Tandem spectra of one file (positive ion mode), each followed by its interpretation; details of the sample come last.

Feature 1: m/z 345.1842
(105.034 27) [C7H5O+] / (107.087 3) [C8H11+] / (135.118 3) [C10H15+] / (163.077 17) [C10H11O2+] / (164.079 3) / (215.046 7) [C7H13NaO4P+] / (233.057 20) [C7H15NaO5P+] / (289.122 44) / (290.124 2) / (345.184 100) [C15H31NaO5P+ precursor]
What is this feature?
Tentative composition C15H31NaO5P+. This scan alone may not settle the call. tR 6.4 min.
Chance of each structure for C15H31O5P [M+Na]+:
  butyl 3-dibutoxyphosphorylpropanoate, CCCCOC(=O)CCP(=O)(OCCCC)OCCCC (0.29)
  butyl 2-dibutoxyphosphorylpropanoate, CCCCOC(=O)C(C)P(=O)(OCCCC)OCCCC (0.04)
  something else (0.67)

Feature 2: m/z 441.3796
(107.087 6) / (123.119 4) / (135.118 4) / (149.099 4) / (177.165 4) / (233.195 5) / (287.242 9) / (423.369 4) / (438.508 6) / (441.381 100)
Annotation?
Neutral losses: H2O to 423.369. Small ions: 135.118 C10H15+, 123.119 C9H15+, 107.087 C8H11+. tR 8.9 min.

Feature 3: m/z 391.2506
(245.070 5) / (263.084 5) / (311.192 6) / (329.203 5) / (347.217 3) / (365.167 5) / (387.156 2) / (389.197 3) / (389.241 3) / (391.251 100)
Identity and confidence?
Ion formula C21H36NaO5+; adduct and structure open. Another ion of the same compound would help confirm this. tR 6.4 min.

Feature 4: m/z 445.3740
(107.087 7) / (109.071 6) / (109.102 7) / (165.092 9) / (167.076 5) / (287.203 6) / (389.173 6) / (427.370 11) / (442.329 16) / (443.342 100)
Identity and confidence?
Small ions: 109.102 C8H13+, 107.087 C8H11+. tR 8.3 min.

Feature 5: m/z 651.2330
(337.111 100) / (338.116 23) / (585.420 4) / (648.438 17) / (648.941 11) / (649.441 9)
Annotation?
Ranked ion formulas (unconfirmed): C31H39O15+ (score 0.12, explains 46%). tR 8.9 min.

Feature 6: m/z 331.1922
(105.034 18) [C7H5O+] / (149.061 100) [C9H9O2+] / (150.066 13) / (163.077 5) [C10H11O2+] / (165.090 5) [C10H13O2+] / (220.097 5) / (293.181 5) / (311.192 16) / (329.205 21) / (331.191 54) [C20H27O4+ precursor]
Which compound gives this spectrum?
Tentative composition C20H27O4+. This scan alone may not settle the call. tR 6.4 min.

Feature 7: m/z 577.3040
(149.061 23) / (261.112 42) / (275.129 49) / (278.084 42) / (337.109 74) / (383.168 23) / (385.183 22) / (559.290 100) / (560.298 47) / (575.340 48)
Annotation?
Neutral losses: H2O to 559.290. Ranked ion formulas (unconfirmed): C32H41N4O6+ (score 0.13, explains 90%). tR 6.4 min.

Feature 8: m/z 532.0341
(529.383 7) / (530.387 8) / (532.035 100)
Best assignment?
Likely inorganic or metal-containing ion. This scan alone may not settle the call. tR 9.6 min.

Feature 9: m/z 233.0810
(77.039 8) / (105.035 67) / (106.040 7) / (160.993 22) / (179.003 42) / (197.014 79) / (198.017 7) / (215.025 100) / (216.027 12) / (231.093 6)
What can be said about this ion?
Tentative composition C11H14NaO4+. Another ion of the same compound would help confirm this. Much of the strong signal is not assigned to this ion. tR 6.7 min.

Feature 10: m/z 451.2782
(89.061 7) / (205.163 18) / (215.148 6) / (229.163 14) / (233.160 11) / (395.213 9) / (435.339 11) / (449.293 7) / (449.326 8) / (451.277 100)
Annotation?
Neutral losses: C4H8 to 395.213. Small ions: 89.061 C4H9O2+. Often a marker: 89.061 (polyethylene glycol unit); isomers are possible. tR 7.8 min.

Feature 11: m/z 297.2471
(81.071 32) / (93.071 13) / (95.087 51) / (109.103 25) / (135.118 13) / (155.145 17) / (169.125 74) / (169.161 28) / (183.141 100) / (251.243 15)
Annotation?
Neutral losses: CH2O2 to 251.243. Small ions: 135.118 C10H15+, 109.103 C8H13+, 95.087 C7H11+, 93.071 C7H9+, 81.071 C6H9+. tR 7.0 min.

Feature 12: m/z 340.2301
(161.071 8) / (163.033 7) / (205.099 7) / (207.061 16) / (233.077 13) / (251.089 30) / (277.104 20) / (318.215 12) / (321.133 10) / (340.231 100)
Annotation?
Tentative composition C19H34NO2S+. This spectrum alone may not be enough to confirm it. Much of the strong signal is not assigned to this ion. tR 7.3 min.

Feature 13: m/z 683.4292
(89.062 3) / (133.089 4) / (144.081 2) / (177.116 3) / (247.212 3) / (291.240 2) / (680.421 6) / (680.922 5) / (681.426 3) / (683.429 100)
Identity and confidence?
Small ions: 89.062 C4H9O2+. Often a marker: 89.062 (polyethylene glycol unit); isomers are possible. tR 6.9 min.

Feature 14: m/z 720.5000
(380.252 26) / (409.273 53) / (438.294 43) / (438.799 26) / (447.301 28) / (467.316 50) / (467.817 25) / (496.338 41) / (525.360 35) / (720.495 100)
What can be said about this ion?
Ranked ion formulas (unconfirmed): C41H71NO7P+ (score 0.18, explains 78%). tR 9.5 min.

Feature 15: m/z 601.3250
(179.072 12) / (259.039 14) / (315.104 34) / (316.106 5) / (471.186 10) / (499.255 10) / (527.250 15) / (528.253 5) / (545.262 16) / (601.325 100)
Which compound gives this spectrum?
Neutral losses: C4H8 to 545.262. Ranked ion formulas (unconfirmed): C30H49O12+ (score 0.22, explains 92%). tR 8.2 min.

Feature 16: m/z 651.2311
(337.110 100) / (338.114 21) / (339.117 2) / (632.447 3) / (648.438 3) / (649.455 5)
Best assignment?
Ranked ion formulas (unconfirmed): C31H39O15+ (score 0.23, explains 59%). tR 9.0 min.

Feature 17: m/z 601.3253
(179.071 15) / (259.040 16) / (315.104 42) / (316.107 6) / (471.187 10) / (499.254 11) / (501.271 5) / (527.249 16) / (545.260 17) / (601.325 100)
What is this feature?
Neutral losses: C4H8 to 545.260. Ranked ion formulas (unconfirmed): C30H49O12+ (score 0.09, explains 97%). tR 8.2 min.

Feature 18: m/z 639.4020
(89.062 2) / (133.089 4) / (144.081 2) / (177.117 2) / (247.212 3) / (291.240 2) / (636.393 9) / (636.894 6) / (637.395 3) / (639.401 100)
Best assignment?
Tentative composition C33H60NaO10+. Another ion of the same compound would help confirm this. tR 6.9 min.

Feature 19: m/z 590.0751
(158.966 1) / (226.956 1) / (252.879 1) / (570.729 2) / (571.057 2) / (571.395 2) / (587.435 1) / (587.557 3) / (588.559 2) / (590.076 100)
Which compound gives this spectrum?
Likely inorganic or metal-containing ion. tR 10.2 min.

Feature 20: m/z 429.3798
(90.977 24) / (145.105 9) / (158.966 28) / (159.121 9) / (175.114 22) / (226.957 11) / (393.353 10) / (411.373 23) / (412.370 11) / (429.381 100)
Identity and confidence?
No annotation. tR 9.4 min.

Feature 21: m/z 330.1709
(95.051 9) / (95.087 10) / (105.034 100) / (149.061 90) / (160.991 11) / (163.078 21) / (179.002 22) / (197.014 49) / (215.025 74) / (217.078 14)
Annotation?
Small ions: 95.087 C7H11+, 95.051 C6H7O+. tR 6.6 min.

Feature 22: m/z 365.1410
(90.978 71) [C3NaO2+] / (158.967 49) / (161.021 9) [C7H6NaO3+] / (226.955 20) / (243.102 10) / (365.141 100) [C20H22NaO5+ precursor]
Best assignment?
Tentative composition C20H22NaO5+. This scan alone may not settle the call. tR 10.3 min.

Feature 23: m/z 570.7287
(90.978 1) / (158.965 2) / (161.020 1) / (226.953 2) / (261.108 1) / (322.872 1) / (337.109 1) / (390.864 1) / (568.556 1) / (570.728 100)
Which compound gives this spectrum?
Likely inorganic or metal-containing ion. tR 10.0 min.

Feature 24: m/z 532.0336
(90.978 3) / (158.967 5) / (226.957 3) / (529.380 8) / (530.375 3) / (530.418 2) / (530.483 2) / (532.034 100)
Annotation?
Likely inorganic or metal-containing ion. tR 9.6 min.

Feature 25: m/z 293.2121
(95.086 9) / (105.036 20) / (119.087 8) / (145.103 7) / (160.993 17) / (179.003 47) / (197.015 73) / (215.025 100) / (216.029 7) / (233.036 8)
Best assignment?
Tentative composition C18H29O3+. This scan alone may not settle the call. Much of the strong signal is not assigned to this ion. tR 6.6 min.

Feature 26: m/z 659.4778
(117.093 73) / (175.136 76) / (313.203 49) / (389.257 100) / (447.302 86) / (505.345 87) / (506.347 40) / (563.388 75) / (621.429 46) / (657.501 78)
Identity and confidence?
Small ions: 117.093 C6H13O2+. tR 8.8 min.

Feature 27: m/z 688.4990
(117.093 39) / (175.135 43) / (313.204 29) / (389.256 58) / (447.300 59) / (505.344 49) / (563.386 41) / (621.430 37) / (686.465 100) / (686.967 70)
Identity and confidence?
Small ions: 117.093 C6H13O2+. tR 9.0 min.

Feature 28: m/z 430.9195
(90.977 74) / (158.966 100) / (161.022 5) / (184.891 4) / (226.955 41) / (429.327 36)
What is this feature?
Reads as salt cluster ion (C6H6O12Na7+). tR 10.3 min.

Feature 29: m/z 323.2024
(109.006 12) [C2H6O3P+] / (137.001 100) [C3H6O4P+] / (138.005 3) / (155.013 12) / (211.076 3) / (321.212 2)
Annotation?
Tentative composition C15H32O5P+. This scan alone may not settle the call. tR 6.4 min.
Chance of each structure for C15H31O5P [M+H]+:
  butyl 3-dibutoxyphosphorylpropanoate, CCCCOC(=O)CCP(=O)(OCCCC)OCCCC (0.22)
  butyl 2-dibutoxyphosphorylpropanoate, CCCCOC(=O)C(C)P(=O)(OCCCC)OCCCC (0.04)
  something else (0.74)

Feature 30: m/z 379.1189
(105.034 62) [C7H5O+] / (106.037 5) / (163.077 100) [C10H11O2+] / (164.082 7) / (263.084 4) / (325.133 3) / (337.205 5) / (377.233 3) / (377.269 4) / (377.319 4)
Annotation?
Likely formula C20H20O6 ([M+Na]+, ion C20H20NaO6+). Likely class: Benzene and substituted derivatives. tR 6.6 min.
Chance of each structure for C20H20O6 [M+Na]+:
  CC(COC(=O)C(C)OC(=O)c1ccccc1)OC(=O)c1ccccc1 (in silico) (0.06)
  CC(COC(=O)c1ccccc1)OC(=O)C(C)OC(=O)c1ccccc1 (in silico) (0.04)
  something else (0.90)

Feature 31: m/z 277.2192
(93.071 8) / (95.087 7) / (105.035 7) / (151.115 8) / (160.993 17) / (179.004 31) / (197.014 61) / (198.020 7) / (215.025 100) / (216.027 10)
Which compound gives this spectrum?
Ion formula C18H29O2+; adduct and structure open. This scan alone may not settle the call. Much of the strong signal is not assigned to this ion. tR 6.8 min.

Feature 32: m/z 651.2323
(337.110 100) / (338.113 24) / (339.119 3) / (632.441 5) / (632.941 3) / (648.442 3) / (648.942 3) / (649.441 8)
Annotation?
Ranked ion formulas (unconfirmed): C31H39O15+ (score 0.33, explains 55%). tR 9.0 min.

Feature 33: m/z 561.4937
(95.087 7) [C7H11+] / (293.250 8) [C19H33O2+] / (307.266 11) [C20H35O2+] / (321.282 7) [C21H37O2+] / (405.375 6) [C27H49O2+] / (419.393 9) [C28H51O2+] / (463.383 7) [C29H51O4+] / (543.483 10) [C36H63O3+] / (559.388 31) / (561.495 100) [C36H65O4+ precursor]
Identity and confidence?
Ion formula C36H65O4+; adduct and structure open. tR 6.8 min.

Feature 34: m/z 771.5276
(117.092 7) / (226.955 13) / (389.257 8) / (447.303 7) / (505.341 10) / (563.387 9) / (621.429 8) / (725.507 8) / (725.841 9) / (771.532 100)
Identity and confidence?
Not annotated. tR 9.7 min.

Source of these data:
Source: Homo sapiens
Mass spectrometer: impact
Material: Urine
Method: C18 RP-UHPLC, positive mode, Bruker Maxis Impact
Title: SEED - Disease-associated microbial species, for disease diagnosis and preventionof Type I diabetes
